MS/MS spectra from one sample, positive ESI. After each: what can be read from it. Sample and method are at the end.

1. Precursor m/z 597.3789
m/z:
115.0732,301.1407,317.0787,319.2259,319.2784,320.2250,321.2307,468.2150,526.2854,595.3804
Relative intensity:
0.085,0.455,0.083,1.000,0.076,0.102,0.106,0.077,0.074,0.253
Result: Best ion formula, uncertain: C36H53O7+. Observed at 7.4 min.
Peaks:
319.2259: C20H31O3+
317.0787: C20H13O4+

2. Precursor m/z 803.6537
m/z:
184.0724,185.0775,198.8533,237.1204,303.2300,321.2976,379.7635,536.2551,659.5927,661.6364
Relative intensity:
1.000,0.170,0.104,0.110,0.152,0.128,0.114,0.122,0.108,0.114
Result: No confident match or formula. Observed at 7.9 min.

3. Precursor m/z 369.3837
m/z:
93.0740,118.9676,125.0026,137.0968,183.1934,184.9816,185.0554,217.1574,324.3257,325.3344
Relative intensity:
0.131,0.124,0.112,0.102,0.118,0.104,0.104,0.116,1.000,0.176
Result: C23H49N2O+; most likely C23H48N2O as [M+H]+. No structure assigned. Observed at 8.2 min.
Candidates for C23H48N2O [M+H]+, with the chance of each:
Stearamidopropyl dimethylamine, CCCCCCCCCCCCCCCCCC(=O)NCCCN(C)C, p=0.38
N-[3-(dimethylamino)propyl]-16-methylheptadecanamide, CC(C)CCCCCCCCCCCCCCC(=O)NCCCN(C)C, p=0.13
something else, p=0.49
Peaks:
324.3257: C21H42NO+ (loss of C2H7N)
137.0968: C9H13O+

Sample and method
Organism listed for the study: Homo sapiens
MS platform: maXis
Preparation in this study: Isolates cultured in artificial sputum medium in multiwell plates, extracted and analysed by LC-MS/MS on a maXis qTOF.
Study design: Cystic fibrosis bacterial and fungal isolates were grown in artificial sputum medium in plate format and profiled by LC-MS/MS. The design is a collection of isolates with blanks and mixed-culture controls, not a designed comparison.
Material: culture
Medium: artificial sputum medium
Project: CF Strains ASM Media
